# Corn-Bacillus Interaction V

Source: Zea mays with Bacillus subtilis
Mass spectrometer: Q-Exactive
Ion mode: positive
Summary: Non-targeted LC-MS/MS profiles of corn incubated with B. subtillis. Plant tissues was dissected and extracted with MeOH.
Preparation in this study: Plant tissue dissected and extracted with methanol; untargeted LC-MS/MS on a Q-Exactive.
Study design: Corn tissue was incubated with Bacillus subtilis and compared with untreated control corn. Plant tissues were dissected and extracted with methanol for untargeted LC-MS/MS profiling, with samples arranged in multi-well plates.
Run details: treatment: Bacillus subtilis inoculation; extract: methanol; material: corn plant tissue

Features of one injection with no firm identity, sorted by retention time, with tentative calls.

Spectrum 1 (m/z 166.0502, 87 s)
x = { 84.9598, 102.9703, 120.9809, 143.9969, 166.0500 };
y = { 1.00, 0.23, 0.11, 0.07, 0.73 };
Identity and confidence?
Likely calcium adduct ion: CaC2H12N3O3+.

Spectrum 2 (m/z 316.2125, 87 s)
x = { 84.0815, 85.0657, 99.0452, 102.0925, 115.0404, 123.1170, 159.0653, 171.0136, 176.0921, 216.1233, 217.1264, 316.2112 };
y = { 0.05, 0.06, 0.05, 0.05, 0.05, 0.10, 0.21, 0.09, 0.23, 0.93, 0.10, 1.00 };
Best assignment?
Peaks explained: 216.1233 C10H18NO4+, 176.0921 C7H14NO4+, 159.0653 C7H11O4+, 123.1170 C9H15+. Tentatively COC(=O)CCC(=O)OCCN1C(C)(C)CC(O)CC1(C)C (C16H29NO5, [M+H]+).
Candidates for C16H29NO5 [M+H]+, with the chance of each: COC(=O)CCC(=O)OCCN1C(C)(C)CC(O)CC1(C)C, p=64%; C=C(CC(=O)OC)OOCCN1C(C)(C)CC(O)CC1(C)C, p=6%; COC(=O)CCC(=O)OCCN1C(C)(C)CCC(O)C1(C)C, p=3%; not listed, p=27%

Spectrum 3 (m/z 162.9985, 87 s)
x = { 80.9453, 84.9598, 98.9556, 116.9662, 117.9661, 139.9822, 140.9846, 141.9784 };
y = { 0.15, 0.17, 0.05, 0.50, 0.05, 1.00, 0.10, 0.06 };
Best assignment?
Likely inorganic or metal-containing ion.

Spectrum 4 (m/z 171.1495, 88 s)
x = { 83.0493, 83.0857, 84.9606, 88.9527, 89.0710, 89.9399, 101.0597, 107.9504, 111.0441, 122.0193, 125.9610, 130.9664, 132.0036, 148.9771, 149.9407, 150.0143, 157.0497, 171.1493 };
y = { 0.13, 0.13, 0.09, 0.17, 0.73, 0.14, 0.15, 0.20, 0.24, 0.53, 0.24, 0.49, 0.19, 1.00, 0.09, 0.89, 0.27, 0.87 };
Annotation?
Ion formula probably C9H19N2O+. This scan alone may not settle the call. Some main peaks are unassigned, so the spectrum may be mixed.

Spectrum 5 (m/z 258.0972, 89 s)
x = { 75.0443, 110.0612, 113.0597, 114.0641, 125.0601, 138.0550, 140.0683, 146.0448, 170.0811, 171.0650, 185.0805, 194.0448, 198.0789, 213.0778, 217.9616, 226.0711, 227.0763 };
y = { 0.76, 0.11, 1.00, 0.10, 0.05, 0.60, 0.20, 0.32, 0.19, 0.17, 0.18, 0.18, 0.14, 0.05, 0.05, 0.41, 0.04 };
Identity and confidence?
Peaks explained: 226.0711 C10H12NO5+, 138.0550 C7H8NO2+, 113.0597 C6H9O2+, 75.0443 C3H7O2+. Ion formula probably C11H16NO6+.

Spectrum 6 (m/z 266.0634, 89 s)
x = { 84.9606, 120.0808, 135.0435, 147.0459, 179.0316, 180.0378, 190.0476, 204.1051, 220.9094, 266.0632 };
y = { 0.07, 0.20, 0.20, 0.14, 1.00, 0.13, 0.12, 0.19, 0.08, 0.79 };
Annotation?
Ion formula probably C10H13NNaO6+. Another ion of the same compound would help confirm this.

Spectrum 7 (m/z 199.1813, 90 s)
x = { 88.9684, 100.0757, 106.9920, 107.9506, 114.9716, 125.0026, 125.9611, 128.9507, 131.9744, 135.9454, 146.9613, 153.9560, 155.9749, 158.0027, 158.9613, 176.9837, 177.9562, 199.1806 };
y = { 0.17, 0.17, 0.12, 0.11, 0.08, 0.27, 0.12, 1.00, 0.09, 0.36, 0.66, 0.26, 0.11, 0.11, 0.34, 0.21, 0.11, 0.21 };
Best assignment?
Ion formula probably C11H23N2O+. This spectrum alone may not be enough to confirm it. Some main peaks are unassigned, so the spectrum may be mixed.

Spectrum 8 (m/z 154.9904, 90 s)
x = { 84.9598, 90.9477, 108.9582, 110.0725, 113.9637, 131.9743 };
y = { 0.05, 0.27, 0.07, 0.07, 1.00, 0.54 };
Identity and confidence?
Likely inorganic or metal-containing ion.

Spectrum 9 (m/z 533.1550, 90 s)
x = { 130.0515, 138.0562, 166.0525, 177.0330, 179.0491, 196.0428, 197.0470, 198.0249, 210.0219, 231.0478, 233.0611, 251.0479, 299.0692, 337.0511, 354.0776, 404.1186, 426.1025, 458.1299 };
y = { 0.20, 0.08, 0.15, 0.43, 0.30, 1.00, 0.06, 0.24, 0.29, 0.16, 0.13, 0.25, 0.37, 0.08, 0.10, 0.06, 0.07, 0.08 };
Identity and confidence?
Assigned ions: 299.0692 C12H15N2O5S+, 196.0428 C9H10NO2S+. C20H29N4O11S+; most likely C20H28N4O11S as [M+H]+. No structure assigned. Likely class: Carboxylic acids and derivatives.

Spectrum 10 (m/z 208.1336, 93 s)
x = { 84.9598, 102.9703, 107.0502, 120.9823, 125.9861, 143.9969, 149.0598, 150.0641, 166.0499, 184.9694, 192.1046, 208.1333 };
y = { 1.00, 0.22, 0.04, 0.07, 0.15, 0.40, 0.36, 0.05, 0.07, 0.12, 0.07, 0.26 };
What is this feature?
Ion formula probably C12H18NO2+. Some main peaks are unassigned, so the spectrum may be mixed.

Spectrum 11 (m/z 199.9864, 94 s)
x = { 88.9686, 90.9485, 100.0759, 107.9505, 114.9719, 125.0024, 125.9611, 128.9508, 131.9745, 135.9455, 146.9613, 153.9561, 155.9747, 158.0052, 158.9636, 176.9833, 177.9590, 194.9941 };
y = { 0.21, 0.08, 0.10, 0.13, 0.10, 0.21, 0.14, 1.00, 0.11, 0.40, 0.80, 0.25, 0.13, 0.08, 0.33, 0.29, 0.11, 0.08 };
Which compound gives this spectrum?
Likely inorganic or metal-containing ion.

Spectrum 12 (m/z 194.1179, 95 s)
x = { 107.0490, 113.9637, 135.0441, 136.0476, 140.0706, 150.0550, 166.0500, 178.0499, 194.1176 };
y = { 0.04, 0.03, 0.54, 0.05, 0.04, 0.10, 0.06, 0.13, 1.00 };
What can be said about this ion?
Peaks explained: 150.0550 C8H8NO2+, 135.0441 C8H7O2+, 107.0490 C7H7O+. C11H16NO2+; most likely C11H15NO2 as [M+H]+. No structure assigned.

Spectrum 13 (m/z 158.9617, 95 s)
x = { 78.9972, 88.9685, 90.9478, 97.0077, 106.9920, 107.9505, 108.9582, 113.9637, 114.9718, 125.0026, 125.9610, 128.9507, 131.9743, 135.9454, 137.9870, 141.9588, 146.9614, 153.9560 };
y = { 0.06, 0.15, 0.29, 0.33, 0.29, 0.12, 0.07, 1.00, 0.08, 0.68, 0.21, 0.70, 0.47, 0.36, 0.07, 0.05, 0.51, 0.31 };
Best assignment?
Likely inorganic or metal-containing ion.

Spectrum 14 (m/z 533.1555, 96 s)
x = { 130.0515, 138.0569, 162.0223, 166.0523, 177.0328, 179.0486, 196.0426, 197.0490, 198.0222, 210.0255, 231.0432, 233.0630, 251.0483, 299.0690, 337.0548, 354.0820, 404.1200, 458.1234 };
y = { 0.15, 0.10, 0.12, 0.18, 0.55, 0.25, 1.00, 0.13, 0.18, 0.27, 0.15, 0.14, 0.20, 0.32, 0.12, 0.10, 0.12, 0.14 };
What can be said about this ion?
Fragments: 458.1234 C18H24N3O9S+, 299.0690 C12H15N2O5S+, 233.0630 C13H13O2S+, 210.0255 C5H8NO8+, 198.0222 C8H8NO3S+, 196.0426 C9H10NO2S+. C20H29N4O11S+; most likely C20H28N4O11S as [M+H]+. No structure assigned. Likely class: Carboxylic acids and derivatives.

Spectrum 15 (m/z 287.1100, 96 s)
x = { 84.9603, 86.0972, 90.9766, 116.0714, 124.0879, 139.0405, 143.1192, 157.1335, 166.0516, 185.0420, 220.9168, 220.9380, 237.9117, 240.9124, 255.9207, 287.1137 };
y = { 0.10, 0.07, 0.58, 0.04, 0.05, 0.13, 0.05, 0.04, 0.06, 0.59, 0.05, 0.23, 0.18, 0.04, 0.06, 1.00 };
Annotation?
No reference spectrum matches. Formula: undetermined. By mass alone: 86.0972 C5H12N+.

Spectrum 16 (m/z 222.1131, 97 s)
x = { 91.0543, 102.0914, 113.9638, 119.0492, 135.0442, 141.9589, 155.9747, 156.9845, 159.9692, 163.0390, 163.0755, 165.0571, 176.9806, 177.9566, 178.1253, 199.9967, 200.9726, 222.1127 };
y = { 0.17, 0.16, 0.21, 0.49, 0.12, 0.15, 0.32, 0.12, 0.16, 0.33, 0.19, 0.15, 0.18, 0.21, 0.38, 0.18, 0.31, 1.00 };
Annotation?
Peaks explained: 163.0755 C10H11O2+, 163.0390 C9H7O3+, 119.0492 C8H7O+, 91.0543 C7H7+. Composition C12H16NO3+; not identified further.

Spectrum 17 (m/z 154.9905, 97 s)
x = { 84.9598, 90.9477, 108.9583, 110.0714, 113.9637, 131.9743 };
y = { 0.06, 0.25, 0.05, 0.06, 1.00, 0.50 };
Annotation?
Likely inorganic or metal-containing ion.

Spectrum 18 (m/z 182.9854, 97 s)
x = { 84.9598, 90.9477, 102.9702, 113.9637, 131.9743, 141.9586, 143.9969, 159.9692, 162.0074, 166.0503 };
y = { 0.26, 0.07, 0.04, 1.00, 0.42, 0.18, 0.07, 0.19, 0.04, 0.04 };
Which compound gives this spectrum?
Likely inorganic or metal-containing ion.

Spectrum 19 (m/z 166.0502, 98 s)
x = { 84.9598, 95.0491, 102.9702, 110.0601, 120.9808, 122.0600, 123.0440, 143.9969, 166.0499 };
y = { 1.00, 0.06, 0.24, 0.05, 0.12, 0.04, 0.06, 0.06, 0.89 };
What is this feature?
Composition C8H8NO3+; not identified further. May be an in-source fragment. Some main peaks are unassigned, so the spectrum may be mixed.

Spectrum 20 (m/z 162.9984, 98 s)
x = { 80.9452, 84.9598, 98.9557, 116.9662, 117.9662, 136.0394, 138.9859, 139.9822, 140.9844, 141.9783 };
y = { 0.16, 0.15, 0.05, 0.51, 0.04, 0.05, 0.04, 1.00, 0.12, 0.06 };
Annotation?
Likely inorganic or metal-containing ion.

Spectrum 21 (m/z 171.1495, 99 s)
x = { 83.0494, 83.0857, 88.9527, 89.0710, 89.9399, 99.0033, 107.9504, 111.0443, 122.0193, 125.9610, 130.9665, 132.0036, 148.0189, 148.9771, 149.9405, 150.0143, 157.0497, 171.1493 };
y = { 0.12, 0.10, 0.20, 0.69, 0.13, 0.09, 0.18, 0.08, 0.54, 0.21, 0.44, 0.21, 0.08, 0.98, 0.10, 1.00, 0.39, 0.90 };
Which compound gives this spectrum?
Ion formula probably C9H19N2O+. This spectrum alone may not be enough to confirm it. Some main peaks are unassigned, so the spectrum may be mixed.

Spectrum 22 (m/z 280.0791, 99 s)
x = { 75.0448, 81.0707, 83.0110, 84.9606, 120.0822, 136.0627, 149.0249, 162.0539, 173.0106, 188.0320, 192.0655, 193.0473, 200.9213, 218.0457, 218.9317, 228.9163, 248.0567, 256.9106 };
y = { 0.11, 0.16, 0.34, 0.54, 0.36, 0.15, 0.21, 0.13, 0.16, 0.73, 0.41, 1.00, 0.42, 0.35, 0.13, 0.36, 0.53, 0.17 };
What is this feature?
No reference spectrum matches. Formula: undetermined. By mass alone: 81.0707 C6H9+, 75.0448 C3H7O2+.

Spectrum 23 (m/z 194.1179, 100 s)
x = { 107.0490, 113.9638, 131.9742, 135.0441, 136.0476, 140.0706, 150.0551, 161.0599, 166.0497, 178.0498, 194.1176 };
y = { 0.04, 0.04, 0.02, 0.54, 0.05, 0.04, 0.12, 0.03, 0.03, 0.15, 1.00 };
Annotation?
Fragments: 150.0551 C8H8NO2+, 140.0706 C7H10NO2+, 135.0441 C8H7O2+. C11H16NO2+; most likely C11H15NO2 as [M+H]+. No structure assigned.

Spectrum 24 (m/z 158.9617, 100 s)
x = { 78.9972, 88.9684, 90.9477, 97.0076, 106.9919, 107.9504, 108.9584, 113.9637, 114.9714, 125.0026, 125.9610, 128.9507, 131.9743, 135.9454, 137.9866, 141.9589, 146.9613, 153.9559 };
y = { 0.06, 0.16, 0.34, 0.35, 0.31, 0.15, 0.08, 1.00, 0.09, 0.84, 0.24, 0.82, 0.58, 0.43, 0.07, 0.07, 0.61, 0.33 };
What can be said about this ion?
Likely inorganic or metal-containing ion.

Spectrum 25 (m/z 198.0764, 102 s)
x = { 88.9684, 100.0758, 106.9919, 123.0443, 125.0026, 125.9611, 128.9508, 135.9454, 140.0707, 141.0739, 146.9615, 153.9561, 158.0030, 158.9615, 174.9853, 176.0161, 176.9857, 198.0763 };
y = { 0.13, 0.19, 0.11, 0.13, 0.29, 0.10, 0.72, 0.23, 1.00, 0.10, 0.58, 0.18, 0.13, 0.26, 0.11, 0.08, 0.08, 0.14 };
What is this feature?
Composition C9H12NO4+; not identified further. This scan alone may not settle the call. Some main peaks are unassigned, so the spectrum may be mixed.
